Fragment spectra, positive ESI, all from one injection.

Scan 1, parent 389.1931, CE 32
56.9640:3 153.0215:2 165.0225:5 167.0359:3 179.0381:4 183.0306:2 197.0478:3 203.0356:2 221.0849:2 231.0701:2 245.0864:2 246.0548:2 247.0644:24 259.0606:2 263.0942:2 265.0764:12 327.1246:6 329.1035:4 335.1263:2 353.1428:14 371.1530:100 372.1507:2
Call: Tentative composition C20H30NaO6+. Another ion of the same compound would help confirm this. The spectrum may be mixed. tR 623 s.

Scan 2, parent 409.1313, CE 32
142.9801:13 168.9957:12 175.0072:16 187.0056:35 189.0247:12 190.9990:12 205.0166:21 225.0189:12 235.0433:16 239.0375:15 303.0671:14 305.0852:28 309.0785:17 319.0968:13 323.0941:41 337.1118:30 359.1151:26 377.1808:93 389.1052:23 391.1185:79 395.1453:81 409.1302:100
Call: Likely calcium adduct ion: CaC14H29N2O7S+. tR 624 s.

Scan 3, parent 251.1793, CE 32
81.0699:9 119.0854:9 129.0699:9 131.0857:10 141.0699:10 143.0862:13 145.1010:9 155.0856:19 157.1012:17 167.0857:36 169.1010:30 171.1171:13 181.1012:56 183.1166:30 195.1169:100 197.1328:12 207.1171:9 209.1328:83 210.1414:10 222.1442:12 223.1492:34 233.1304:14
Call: Tentative formulas, best first: C19H23+ (score 0.89, explains 83%). Under C19H23+: main product ions: 223.1492 C17H19+, 209.1328 C16H17+, 207.1171 C16H15+, 197.1328 C15H17+, 195.1169 C15H15+, 183.1166 C14H15+, 181.1012 C14H13+, 171.1171 C13H15+, 169.1010 C13H13+, 167.0857 C13H11+, 157.1012 C12H13+, 155.0856 C12H11+, 145.1010 C11H13+, 143.0862 C11H11+, 141.0699 C11H9+, 131.0857 C10H11+, 129.0699 C10H9+, 119.0854 C9H11+, 81.0699 C6H9+. Neutral losses: C2H4 to 223.1492, C3H6 to 209.1328, C4H8 to 195.1169, C5H8 to 183.1166. tR 624 s.

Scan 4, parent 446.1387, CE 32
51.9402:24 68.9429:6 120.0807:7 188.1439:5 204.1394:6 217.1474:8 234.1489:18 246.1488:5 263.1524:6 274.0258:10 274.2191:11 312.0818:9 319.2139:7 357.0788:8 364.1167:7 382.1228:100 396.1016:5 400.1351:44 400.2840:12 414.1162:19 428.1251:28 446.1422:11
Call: Tentative formulas, best first: C26H21FNO5+ (score 0.09, explains 57%). Neutral losses: CH2O2 + H2O to 382.1228. Fragments with one fitting formula: 120.0807 C8H10N+. tR 624 s.

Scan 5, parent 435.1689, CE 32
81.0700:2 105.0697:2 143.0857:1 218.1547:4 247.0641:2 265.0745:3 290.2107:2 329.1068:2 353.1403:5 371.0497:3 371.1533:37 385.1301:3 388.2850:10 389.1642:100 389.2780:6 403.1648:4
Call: Neutral losses: CH2O2 to 389.1642, CH2O2 + H2O to 371.1533. tR 624 s.

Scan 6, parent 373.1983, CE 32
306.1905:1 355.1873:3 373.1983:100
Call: Composition C20H30NaO5+; not identified further. May be an in-source fragment. tR 624 s.
Annotated peaks: m/z 373.1983 C20H30NaO5+ precursor | m/z 355.1873 C20H28NaO4+ (loss of H2O)

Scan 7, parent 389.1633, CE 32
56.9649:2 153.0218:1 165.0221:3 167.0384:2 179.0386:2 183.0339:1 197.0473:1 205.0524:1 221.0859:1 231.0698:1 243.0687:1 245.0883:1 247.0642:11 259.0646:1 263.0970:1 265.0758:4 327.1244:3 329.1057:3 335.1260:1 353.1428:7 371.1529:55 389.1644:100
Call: Likely metal adduct ion. tR 624 s.

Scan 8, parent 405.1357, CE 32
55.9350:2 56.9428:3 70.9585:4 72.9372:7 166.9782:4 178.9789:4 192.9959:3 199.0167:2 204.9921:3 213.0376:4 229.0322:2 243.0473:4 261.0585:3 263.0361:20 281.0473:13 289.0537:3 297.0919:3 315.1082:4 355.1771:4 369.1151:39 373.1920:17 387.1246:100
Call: Neutral losses: H2O to 387.1246, 2 H2O to 369.1151. tR 625 s.

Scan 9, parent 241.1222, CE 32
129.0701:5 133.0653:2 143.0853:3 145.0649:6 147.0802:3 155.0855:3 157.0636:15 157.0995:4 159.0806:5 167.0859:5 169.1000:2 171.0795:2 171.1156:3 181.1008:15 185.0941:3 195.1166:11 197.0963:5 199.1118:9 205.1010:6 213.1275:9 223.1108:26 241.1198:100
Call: Neutral losses: H2O to 223.1108, C2H2O to 199.1118, CH2O2 to 195.1166, C2H4O2 to 181.1008. Fragments with one fitting formula: 155.0855 C12H11+, 143.0853 C11H11+, 129.0701 C10H9+. tR 625 s.

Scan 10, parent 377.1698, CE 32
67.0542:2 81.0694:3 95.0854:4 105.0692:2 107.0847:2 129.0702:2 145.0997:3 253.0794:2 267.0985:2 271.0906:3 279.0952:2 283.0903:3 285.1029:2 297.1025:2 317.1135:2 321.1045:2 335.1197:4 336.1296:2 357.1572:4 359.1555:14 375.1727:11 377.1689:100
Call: Fragments with one fitting formula: 129.0702 C10H9+, 95.0854 C7H11+, 81.0694 C6H9+, 67.0542 C5H7+. tR 625 s.

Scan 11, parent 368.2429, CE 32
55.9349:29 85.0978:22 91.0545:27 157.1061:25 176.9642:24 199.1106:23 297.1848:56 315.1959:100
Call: C20H34NO5+; most likely C20H30O5 as [M+NH4]+. No structure assigned. tR 625 s.
Ranked candidates for C20H30O5 [M+NH4]+: Andrographolide, C=C1CCC2C(C)(CO)C(O)CCC2(C)C1CC=C1C(=O)OCC1O, p=0.20 | not listed, p=0.80
Annotated peaks: m/z 315.1959 C20H27O3+ (loss of 2 H2O + NH3) | m/z 297.1848 C20H25O2+ (loss of H9NO3) | m/z 91.0545 C7H7+

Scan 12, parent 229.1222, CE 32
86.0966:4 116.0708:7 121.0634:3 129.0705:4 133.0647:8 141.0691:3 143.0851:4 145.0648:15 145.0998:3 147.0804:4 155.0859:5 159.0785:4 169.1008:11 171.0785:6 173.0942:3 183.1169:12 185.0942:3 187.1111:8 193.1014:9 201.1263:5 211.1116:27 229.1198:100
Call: Neutral losses: H2O to 211.1116, 2 H2O to 193.1014, CH2O2 to 183.1169, C2H4O2 to 169.1008. Fragments with one fitting formula: 169.1008 C13H13+, 155.0859 C12H11+, 143.0851 C11H11+, 129.0705 C10H9+, 86.0966 C5H12N+. tR 625 s.

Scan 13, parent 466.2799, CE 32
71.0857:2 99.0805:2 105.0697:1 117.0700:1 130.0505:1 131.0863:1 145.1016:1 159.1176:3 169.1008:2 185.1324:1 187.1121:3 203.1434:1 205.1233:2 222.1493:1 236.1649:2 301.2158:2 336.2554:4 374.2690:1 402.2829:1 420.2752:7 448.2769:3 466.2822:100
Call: C25H40NO7+; most likely C25H39NO7 as [M+H]+. No structure assigned. tR 626 s.
Annotated peaks: m/z 466.2822 C25H40NO7+ precursor | m/z 420.2752 C24H38NO5+ (loss of CH2O2) | m/z 374.2690 C23H36NO3+ (loss of C2H4O4) | m/z 301.2158 C20H29O2+ | m/z 236.1649 C14H22NO2+ | m/z 222.1493 C13H20NO2+ | m/z 205.1233 C13H17O2+ | m/z 203.1434 C14H19O+ | m/z 187.1121 C13H15O+ | m/z 185.1324 C14H17+ | m/z 169.1008 C13H13+ | m/z 159.1176 C12H15+ | m/z 145.1016 C11H13+ | m/z 131.0863 C10H11+ | m/z 130.0505 C5H8NO3+ | m/z 117.0700 C9H9+ | m/z 105.0697 C8H9+ | m/z 99.0805 C6H11O+ | m/z 71.0857 C5H11+

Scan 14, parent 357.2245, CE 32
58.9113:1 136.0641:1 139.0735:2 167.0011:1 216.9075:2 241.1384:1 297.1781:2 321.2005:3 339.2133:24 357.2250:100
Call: Tentative formulas, best first: C23H33OS+ (score 0.21, explains 33%). Neutral losses: H2O to 339.2133. tR 626 s.

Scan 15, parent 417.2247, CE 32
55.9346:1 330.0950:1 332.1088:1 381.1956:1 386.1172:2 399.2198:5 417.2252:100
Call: Tentative composition C22H34NaO6+. A better scan would help confirm this. tR 626 s.

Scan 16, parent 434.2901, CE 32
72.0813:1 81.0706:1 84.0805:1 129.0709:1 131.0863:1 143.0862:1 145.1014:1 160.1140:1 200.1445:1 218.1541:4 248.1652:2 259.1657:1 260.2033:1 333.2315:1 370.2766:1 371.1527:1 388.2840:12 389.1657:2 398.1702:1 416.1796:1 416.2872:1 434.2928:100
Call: C25H40NO5+; most likely C25H39NO5 as [M+H]+. No structure assigned. tR 626 s.
Annotated peaks: m/z 434.2928 C25H40NO5+ precursor | m/z 388.2840 C24H38NO3+ (loss of CH2O2) | m/z 248.1652 C15H22NO2+ | m/z 218.1541 C14H20NO+ | m/z 200.1445 C14H18N+ | m/z 145.1014 C11H13+ | m/z 143.0862 C11H11+ | m/z 131.0863 C10H11+ | m/z 129.0709 C10H9+ | m/z 84.0805 C5H10N+ | m/z 81.0706 C6H9+ | m/z 72.0813 C4H10N+

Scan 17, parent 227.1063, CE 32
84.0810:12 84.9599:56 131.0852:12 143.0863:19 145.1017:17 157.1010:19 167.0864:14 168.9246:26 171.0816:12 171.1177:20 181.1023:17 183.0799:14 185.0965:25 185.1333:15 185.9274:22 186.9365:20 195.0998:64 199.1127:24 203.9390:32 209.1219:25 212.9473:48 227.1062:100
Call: Neutral losses: CO to 199.1127, C2H2O to 185.0965. Fragments with one fitting formula: 157.1010 C12H13+, 145.1017 C11H13+, 131.0852 C10H11+, 84.0810 C5H10N+. Commonly read as 84.0810 (lysine or pipecolate immonium), though other structures fit. The spectrum may be mixed. tR 627 s.

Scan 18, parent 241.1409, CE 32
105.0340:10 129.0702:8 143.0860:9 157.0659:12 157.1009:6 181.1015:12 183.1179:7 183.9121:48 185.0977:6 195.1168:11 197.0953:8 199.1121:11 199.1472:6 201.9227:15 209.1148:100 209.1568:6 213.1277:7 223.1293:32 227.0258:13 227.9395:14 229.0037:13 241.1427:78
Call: Neutral losses: H2O to 223.1293, CH4O to 209.1148. tR 627 s.

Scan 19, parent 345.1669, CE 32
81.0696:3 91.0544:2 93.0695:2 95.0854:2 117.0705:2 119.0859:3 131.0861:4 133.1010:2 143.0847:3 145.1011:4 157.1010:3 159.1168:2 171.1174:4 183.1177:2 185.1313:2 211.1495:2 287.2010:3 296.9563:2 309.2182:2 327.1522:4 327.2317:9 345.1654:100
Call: Fragments with one fitting formula: 171.1174 C13H15+, 159.1168 C12H15+, 157.1010 C12H13+, 145.1011 C11H13+, 133.1010 C10H13+, 131.0861 C10H11+, 119.0859 C9H11+, 117.0705 C9H9+, 95.0854 C7H11+, 93.0695 C7H9+, 91.0544 C7H7+, 81.0696 C6H9+. Commonly read as 91.0544 (benzyl or tropylium), though other structures fit. tR 628 s.

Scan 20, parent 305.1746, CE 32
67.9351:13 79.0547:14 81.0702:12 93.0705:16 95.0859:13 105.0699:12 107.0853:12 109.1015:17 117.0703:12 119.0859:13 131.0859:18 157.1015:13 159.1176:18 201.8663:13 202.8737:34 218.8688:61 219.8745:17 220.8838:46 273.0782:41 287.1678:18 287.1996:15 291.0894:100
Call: Tentative composition C18H25O4+. The spectrum may be mixed. tR 628 s.

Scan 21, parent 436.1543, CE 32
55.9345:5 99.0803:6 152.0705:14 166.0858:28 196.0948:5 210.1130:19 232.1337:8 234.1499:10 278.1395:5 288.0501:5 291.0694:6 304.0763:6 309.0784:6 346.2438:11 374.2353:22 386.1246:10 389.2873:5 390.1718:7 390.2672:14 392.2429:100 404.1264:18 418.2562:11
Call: Fragments with one fitting formula: 152.0705 C8H10NO2+, 99.0803 C6H11O+. tR 628 s.

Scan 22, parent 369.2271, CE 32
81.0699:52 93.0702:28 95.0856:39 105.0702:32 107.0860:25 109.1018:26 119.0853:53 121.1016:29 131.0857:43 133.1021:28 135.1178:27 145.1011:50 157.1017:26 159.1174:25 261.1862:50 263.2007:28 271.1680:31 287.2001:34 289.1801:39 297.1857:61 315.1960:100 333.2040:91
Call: C20H33O6+; most likely C20H32O6 as [M+H]+. No structure assigned. tR 629 s.
Annotated peaks: m/z 315.1960 C20H27O3+ (loss of 3 H2O) | m/z 297.1857 C20H25O2+ (loss of H8O4) | m/z 289.1801 C18H25O3+ (loss of C2H8O3) | m/z 287.2001 C19H27O2+ (loss of CH6O4) | m/z 263.2007 C17H27O2+ | m/z 159.1174 C12H15+ | m/z 157.1017 C12H13+ | m/z 145.1011 C11H13+ | m/z 135.1178 C10H15+ | m/z 133.1021 C10H13+ | m/z 131.0857 C10H11+ | m/z 121.1016 C9H13+ | m/z 119.0853 C9H11+ | m/z 109.1018 C8H13+ | m/z 107.0860 C8H11+ | m/z 105.0702 C8H9+ | m/z 95.0856 C7H11+ | m/z 93.0702 C7H9+ | m/z 81.0699 C6H9+

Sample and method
Sample origin: Homo sapiens
MS platform: Thermo Q Exactive HF-X Orbitrap
Run details: clinical group: normal semen quality; material: seminal plasma; birth outcome: Not-live birth; seminal quality: NSQ
Dataset: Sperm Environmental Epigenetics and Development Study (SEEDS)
